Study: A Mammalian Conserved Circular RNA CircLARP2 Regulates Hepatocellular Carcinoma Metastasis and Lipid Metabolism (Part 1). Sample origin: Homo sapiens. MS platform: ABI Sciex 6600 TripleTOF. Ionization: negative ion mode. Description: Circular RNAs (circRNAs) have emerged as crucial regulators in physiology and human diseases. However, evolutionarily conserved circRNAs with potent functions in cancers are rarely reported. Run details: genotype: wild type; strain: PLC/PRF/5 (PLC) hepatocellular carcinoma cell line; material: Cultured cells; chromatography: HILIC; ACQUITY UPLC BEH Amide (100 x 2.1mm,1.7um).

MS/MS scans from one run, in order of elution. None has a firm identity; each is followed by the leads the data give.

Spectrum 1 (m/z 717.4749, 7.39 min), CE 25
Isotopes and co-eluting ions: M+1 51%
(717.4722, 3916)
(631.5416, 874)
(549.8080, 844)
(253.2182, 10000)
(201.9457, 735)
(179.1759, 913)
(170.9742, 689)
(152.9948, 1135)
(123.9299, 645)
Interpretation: Tentative composition C38H70O10P-.
Peak assignments: 253.2182 C16H29O2-; 717.4722 C38H70O10P- precursor

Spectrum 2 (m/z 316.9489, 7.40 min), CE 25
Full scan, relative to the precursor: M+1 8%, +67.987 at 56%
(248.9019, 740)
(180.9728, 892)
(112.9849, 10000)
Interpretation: Reads as inorganic or metal-containing ion.

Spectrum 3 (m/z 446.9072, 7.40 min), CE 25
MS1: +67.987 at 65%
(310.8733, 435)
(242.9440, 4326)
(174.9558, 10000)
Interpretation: Reads as inorganic or metal-containing ion.

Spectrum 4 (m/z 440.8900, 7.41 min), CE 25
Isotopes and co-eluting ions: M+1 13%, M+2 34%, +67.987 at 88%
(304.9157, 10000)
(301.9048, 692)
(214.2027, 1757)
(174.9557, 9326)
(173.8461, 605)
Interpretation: Reads as inorganic or metal-containing ion.

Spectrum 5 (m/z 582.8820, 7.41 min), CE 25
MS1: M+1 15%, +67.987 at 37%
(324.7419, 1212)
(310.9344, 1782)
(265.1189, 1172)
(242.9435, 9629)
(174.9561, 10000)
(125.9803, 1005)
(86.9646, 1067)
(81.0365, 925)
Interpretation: Reads as inorganic or metal-containing ion.

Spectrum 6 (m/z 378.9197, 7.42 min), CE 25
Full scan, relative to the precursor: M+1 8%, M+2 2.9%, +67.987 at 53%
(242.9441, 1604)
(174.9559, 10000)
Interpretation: Reads as inorganic or metal-containing ion.

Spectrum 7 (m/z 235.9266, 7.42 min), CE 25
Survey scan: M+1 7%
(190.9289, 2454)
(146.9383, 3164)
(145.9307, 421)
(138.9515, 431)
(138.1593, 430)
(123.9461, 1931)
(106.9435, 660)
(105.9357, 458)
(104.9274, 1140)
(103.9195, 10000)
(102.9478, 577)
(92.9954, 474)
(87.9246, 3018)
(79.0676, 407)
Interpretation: Reads as inorganic or metal-containing ion.

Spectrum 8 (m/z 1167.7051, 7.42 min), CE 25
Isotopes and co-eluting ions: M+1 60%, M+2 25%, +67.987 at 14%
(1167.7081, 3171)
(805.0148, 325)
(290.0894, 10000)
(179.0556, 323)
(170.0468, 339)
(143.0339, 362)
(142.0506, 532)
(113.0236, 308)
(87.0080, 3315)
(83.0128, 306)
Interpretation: Tentative composition C57H103N2O22-.
Peak assignments: 142.0506 C6H8NO3-; 290.0894 C11H16NO8-; 1167.7081 C57H103N2O22- precursor

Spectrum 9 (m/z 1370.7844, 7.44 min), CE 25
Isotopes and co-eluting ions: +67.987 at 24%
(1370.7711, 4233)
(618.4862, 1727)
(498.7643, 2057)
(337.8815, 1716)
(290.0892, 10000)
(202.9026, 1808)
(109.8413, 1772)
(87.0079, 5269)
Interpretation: Tentatively CCCCCCCCCCCCCC=CC(O)C(COC1OC(CO)C(OC2OC(CO)C(OC3OC(CO)C(O)C(O)C3NC(C)=O)C(OC3(C(=O)O)CC(O)C(NC(=O)CO)C(C(O)C(O)CO)O3)C2O)C(O)C1O)NC(=O)CCCCCCCCCCCCCCC or a related isomer (C65H117N3O27, [M-H]-). This scan alone may not settle the call.
Possible structures for C65H117N3O27 [M-H]- (probability): 35% CCCCCCCCCCCCCC=CC(O)C(COC1OC(CO)C(OC2OC(CO)C(OC3OC(CO)C(O)C(O)C3NC(C)=O)C(OC3(C(=O)O)CC(O)C(NC(=O)CO)C(C(O)C(O)CO)O3)C2O)C(O)C1O)NC(=O)CCCCCCCCCCCCCCC; 65% other
Peak assignments: 290.0892 C11H16NO8-; 1370.7711 C65H116N3O27- precursor

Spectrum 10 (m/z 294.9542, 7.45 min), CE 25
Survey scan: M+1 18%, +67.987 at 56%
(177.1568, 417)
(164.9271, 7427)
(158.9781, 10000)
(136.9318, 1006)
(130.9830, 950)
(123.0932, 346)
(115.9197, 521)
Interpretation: Reads as inorganic or metal-containing ion.

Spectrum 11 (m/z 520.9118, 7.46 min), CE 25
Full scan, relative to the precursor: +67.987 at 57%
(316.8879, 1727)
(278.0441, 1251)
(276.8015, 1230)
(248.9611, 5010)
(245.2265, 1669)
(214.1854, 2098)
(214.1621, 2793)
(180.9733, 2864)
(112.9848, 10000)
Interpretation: Reads as inorganic or metal-containing ion.

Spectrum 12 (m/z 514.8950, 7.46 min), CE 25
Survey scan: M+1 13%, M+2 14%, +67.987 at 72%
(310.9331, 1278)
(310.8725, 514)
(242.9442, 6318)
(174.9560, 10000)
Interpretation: Reads as inorganic or metal-containing ion.

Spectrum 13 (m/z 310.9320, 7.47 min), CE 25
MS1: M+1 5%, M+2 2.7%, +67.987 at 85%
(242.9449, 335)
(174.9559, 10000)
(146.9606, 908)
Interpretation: Reads as inorganic or metal-containing ion.

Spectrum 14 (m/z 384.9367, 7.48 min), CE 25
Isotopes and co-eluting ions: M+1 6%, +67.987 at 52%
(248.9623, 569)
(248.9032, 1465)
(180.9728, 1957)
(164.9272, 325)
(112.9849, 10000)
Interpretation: Reads as salt cluster ion (C6O6F9Na2-).

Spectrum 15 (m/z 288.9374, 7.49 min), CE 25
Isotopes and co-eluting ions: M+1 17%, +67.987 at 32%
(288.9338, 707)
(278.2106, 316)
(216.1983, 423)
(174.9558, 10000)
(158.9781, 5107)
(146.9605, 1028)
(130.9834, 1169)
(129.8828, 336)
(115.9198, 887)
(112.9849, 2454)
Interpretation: Reads as inorganic or metal-containing ion.

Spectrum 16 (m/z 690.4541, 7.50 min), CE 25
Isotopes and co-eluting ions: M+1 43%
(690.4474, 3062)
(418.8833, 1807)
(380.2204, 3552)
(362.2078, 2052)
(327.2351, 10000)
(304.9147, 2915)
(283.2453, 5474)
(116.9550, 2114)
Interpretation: Tentative composition C39H65NO7P-.

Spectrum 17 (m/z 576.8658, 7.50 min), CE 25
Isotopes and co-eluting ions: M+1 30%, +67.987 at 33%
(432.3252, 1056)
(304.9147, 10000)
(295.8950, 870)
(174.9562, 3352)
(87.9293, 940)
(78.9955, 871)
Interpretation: Reads as inorganic or metal-containing ion.

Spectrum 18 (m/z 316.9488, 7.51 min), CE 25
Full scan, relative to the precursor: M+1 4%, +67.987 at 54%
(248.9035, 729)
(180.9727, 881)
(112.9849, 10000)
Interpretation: Reads as inorganic or metal-containing ion.

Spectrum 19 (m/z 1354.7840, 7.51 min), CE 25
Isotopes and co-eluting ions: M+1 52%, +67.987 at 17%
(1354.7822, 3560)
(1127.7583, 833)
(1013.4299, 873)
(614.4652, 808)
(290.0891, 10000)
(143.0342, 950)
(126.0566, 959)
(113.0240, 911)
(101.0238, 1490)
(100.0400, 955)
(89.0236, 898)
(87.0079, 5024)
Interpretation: Tentatively CCCCCCCCCCCCCC=CC(O)C(COC1OC(CO)C(OC2OC(CO)C(OC3OC(COC4(C(=O)O)CC(O)C(NC(C)=O)C(C(O)C(O)CO)O4)C(O)C(O)C3NC(C)=O)C(O)C2O)C(O)C1O)NC(=O)CCCCCCCCCCCCCCC or a related isomer (C65H117N3O26, [M-H]-).
Possible structures for C65H117N3O26 [M-H]- (probability): 30% GM2 d18:1/16:0, CCCCCCCCCCCCCC=CC(O)C(COC1OC(CO)C(OC2OC(CO)C(OC3OC(CO)C(O)C(O)C3NC(C)=O)C(OC3(C(=O)O)CC(O)C(NC(C)=O)C(C(O)C(O)CO)O3)C2O)C(O)C1O)NC(=O)CCCCCCCCCCCCCCC; 23% GM2 d20:1/14:0, CCCCCCCCCCCCCCCC=CC(O)C(COC1OC(CO)C(OC2OC(CO)C(OC3OC(CO)C(O)C(O)C3NC(C)=O)C(OC3(C(=O)O)CC(O)C(NC(C)=O)C(C(O)C(O)CO)O3)C2O)C(O)C1O)NC(=O)CCCCCCCCCCCCC; 3% CCCCCCCCCCCCCC=CC(O)C(COC1OC(CO)C(OC2OC(CO)C(OC3OC(COC4(C(=O)O)CC(O)C(NC(C)=O)C(C(O)C(O)CO)O4)C(O)C(O)C3NC(C)=O)C(O)C2O)C(O)C1O)NC(=O)CCCCCCCCCCCCCCC; 44% other
Peak assignments: 100.0400 C4H6NO2-; 101.0238 C4H5O3-; 113.0240 C5H5O3-; 126.0566 C6H8NO2-; 290.0891 C11H16NO8-; 1354.7822 C65H116N3O26- precursor

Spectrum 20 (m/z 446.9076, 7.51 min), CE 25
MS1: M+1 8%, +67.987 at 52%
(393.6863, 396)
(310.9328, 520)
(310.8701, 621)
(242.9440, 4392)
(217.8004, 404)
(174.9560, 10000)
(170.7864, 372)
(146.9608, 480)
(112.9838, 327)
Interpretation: Reads as inorganic or metal-containing ion.

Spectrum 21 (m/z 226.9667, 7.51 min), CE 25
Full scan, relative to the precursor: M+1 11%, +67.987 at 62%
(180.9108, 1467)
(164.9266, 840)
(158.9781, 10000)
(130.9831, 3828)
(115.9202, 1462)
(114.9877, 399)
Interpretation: Reads as inorganic or metal-containing ion.

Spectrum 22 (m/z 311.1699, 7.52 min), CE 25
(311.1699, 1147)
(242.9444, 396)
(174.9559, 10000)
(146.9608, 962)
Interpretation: Tentative composition C17H27O3S-. The call may need more than this one scan. Much of the strong signal is not assigned to this ion. The spectrum may be mixed.

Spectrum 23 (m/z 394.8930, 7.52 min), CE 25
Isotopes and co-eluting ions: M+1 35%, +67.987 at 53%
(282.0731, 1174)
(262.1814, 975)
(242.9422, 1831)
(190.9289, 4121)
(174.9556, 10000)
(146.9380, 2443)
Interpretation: Reads as inorganic or metal-containing ion.

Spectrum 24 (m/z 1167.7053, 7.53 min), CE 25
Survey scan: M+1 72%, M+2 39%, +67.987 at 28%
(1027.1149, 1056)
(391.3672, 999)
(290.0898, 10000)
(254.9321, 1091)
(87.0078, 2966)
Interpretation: Tentatively CCCCCCCCCCCCCC=CC(O)C(COC1OC(CO)C(OC2OC(CO)C(O)C(OC3(C(=O)O)CC(O)C(NC(=O)CO)C(C(O)C(O)CO)O3)C2O)C(O)C1O)NC(=O)CCCCCCCCCCCCCCC or a related isomer (C57H104N2O22, [M-H]-). This scan alone may not settle the call.
Possible structures for C57H104N2O22 [M-H]- (probability): 35% CCCCCCCCCCCCCC=CC(O)C(COC1OC(CO)C(OC2OC(CO)C(O)C(OC3(C(=O)O)CC(O)C(NC(=O)CO)C(C(O)C(O)CO)O3)C2O)C(O)C1O)NC(=O)CCCCCCCCCCCCCCC; 65% other
Peak assignments: 290.0898 C11H16NO8-

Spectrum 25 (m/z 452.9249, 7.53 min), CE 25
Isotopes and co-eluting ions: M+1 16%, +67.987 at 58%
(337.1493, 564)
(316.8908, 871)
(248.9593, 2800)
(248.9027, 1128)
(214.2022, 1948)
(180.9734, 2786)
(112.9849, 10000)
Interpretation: Reads as inorganic or metal-containing ion.
